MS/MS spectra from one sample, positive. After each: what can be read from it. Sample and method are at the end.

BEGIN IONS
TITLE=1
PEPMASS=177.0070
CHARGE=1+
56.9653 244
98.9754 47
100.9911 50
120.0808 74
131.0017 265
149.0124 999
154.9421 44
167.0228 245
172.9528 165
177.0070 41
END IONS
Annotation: Likely metal adduct ion. Estimated probability 0.88. tR 49 s.

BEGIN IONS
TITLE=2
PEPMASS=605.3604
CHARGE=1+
56.0500 77 C3H6N+
60.0449 82 C2H6NO+
70.0655 716 C4H8N+
72.0811 455 C4H10N+
84.0446 146 C4H6NO+
84.0810 999 C5H10N+
86.0966 444 C5H12N+
88.0394 82 C3H6NO2+
102.0553 92 C4H8NO2+
110.0715 202 C5H8N3+
120.0810 134 C8H10N+
129.1024 721 C6H13N2O+
136.0758 112 C8H10NO+
187.1075 93 C8H15N2O3+
END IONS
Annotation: Ion formula probably C28H50N6NaO7+. Another ion of the same compound would help confirm this. Estimated probability 0.65. tR 197 s.

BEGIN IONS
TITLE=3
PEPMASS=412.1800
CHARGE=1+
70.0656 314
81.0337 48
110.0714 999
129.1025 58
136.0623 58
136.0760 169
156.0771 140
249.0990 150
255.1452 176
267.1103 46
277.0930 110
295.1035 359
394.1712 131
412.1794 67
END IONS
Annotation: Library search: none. Tentative formulas, best first: C15H27N5NaO7+, score 0.31. Small ions: 156.0771 C6H10N3O2+, 136.0760 C8H10NO+, 136.0623 C5H6N5+, 129.1025 C6H13N2O+, 110.0714 C5H8N3+, 70.0656 C4H8N+. tR 32 s.

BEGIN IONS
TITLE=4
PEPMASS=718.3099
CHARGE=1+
56.9907 57
70.0655 300 C4H8N+
84.0810 119 C5H10N+
129.1023 999 C6H13N2O+
131.9041 61
137.0517 63
150.9155 62
154.9628 71
213.0883 83 C10H9N6+
226.1186 288 C10H16N3O3+
342.1761 77
END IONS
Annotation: Ion formula probably C29H48N7O12S+. Estimated probability 0.69. tR 116 s.

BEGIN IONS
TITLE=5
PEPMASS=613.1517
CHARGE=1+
97.0286 585 C5H5O2+
112.0507 296 C4H6N3O+
136.0619 999 C5H6N5+
152.0570 344 C5H6N5O+
348.0720 240
END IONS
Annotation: Ion C20H26N10O11P+, likely [M+H]+ of C20H25N10O11P; structure open. Likely class: Purine nucleotides. Estimated probability 0.96. tR 24 s.
Possible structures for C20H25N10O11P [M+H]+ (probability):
- Nc1nc2c(ncn2C2OC(CO)C(OP(=O)(O)OCC3OC(n4cnc5c(N)ncnc54)C(O)C3O)C2O)c(=O)[nH]1 (0.14)
- Nc1nc2c(ncn2C2OC(CO)C(O)C2OP(=O)(O)OCC2OC(n3cnc4c(N)ncnc43)C(O)C2O)c(=O)[nH]1 (0.10)
- Nc1nc2c(ncn2C2OC(COP(=O)(O)OC3C(CO)OC(n4cnc5c(N)ncnc54)C3O)C(O)C2O)c(=O)[nH]1 (0.08)
- none of these (0.68)

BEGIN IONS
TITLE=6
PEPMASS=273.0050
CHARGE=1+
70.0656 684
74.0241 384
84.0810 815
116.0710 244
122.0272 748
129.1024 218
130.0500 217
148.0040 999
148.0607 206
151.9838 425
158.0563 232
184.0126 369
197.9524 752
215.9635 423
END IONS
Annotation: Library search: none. Formula: undetermined. Small ions: 70.0656 C4H8N+. tR 20 s.

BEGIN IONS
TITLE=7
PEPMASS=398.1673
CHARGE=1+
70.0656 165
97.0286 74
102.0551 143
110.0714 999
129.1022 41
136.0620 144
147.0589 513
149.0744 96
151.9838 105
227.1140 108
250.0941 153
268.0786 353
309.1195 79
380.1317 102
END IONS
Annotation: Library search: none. Formula: undetermined. Small ions: 136.0620 C5H6N5+, 110.0714 C5H8N3+, 102.0551 C4H8NO2+, 97.0286 C5H5O2+, 70.0656 C4H8N+. tR 27 s.

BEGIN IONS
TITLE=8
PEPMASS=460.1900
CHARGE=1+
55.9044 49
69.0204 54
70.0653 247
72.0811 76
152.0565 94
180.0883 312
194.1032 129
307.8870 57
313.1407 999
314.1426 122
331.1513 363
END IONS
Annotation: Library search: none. Formula: undetermined. Small ions: 72.0811 C4H10N+, 70.0653 C4H8N+. tR 34 s.

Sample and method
Organism or sample type: Mus musculus
MS platform: Q Exactive
Study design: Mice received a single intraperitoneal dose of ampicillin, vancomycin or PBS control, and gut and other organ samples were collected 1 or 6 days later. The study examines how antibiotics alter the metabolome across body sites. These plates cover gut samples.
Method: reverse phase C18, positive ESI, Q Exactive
Extract: methanol-water (1:1)
Material: jejunum
Data set: ABX 3D Mouse Plates 1-16
